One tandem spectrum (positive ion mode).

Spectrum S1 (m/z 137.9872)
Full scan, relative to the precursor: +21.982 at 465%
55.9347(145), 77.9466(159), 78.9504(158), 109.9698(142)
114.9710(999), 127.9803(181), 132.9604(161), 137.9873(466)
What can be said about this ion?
Reads as inorganic or metal-containing ion. Elutes at 1678 s. CE 30.

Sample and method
Acquired on: Thermo Q Exactive Orbitrap
Run type: pooled QC
Sample: material: Feces; chromatography: Reversed phase; Thermo Hypersil GOLD aQ (100 x 2.1mm,1.9um)
Study: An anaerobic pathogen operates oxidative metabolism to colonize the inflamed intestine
